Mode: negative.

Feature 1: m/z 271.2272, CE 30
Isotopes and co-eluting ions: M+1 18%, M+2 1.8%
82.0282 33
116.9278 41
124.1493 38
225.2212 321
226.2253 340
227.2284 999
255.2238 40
Ion formula C16H31O3-; adduct and structure open. Some main peaks are unassigned, so the spectrum may be mixed. It comes off at 390 s.

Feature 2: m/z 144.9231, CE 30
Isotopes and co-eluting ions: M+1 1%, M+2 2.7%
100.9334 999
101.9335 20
Likely inorganic or metal-containing ion. A better scan would help confirm this. Confidence 0.78. It comes off at 390 s.

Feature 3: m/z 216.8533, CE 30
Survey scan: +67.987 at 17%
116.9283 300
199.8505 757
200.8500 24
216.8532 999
Likely inorganic or metal-containing ion. Confidence 0.80. It comes off at 391 s.

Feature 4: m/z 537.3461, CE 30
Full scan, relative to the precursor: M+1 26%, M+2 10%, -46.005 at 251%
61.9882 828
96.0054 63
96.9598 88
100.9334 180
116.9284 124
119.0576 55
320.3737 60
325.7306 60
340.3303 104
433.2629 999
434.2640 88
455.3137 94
Candidate ion formulas, none certain: C28H49N4O4S- (56% of fragment height). It comes off at 391 s.

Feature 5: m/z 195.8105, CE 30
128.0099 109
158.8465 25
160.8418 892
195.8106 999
Likely inorganic or metal-containing ion. A better scan would help confirm this. Confidence 0.78. It comes off at 391 s.

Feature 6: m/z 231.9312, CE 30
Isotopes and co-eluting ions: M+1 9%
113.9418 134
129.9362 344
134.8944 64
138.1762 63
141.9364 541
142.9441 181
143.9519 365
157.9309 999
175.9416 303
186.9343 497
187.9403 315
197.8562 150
Likely inorganic or metal-containing ion. Confidence 0.80. It comes off at 391 s.

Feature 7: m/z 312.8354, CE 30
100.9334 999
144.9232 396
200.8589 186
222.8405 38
Likely inorganic or metal-containing ion. Confidence 0.80. It comes off at 391 s.

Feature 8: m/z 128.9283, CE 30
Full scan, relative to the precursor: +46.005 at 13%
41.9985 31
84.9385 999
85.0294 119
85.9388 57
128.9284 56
Likely inorganic or metal-containing ion. Confidence 0.80. It comes off at 392 s.

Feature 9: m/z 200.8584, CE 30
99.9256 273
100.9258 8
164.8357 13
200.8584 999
Likely inorganic or metal-containing ion. A better scan would help confirm this. Confidence 0.78. It comes off at 393 s.

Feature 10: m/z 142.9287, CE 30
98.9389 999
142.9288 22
Likely inorganic or metal-containing ion. A better scan would help confirm this. Confidence 0.78. It comes off at 393 s.

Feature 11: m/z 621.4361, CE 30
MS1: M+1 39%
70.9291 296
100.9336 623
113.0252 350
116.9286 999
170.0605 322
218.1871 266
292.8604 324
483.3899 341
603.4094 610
Tentative composition C36H61O8-. It comes off at 393 s.

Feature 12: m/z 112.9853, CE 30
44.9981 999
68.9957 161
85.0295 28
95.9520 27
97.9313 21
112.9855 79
Tentative composition C2F3O2-. Some main peaks are unassigned, so the spectrum may be mixed. It comes off at 394 s.

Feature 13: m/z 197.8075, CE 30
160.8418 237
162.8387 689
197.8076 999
Likely inorganic or metal-containing ion. Confidence 0.65. It comes off at 394 s.

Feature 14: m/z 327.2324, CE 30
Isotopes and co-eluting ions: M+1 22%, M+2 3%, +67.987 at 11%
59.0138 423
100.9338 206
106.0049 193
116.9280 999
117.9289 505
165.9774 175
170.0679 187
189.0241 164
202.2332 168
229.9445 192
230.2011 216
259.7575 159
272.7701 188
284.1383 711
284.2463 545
Ion formula C22H31O2-; adduct and structure open. A better scan would help confirm this. Some main peaks are unassigned, so the spectrum may be mixed. It comes off at 394 s.

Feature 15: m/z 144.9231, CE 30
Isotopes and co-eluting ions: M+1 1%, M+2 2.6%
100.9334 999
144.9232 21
Likely inorganic or metal-containing ion. A better scan would help confirm this. Confidence 0.78. It comes off at 395 s.

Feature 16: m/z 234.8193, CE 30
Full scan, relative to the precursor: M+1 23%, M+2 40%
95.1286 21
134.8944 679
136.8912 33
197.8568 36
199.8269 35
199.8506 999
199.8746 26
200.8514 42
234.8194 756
Likely inorganic or metal-containing ion. Confidence 0.80. It comes off at 395 s.

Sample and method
Organism or sample type: Mus musculus
MS platform: Thermo Orbitrap Exploris 120
Extract: 80% methanol-water
Treatment: sodium fluoride (gavage)
Material: ileal contents
Dose: 24 mg/kg
Strain: C57BL/6J
Time: 8 weeks
Data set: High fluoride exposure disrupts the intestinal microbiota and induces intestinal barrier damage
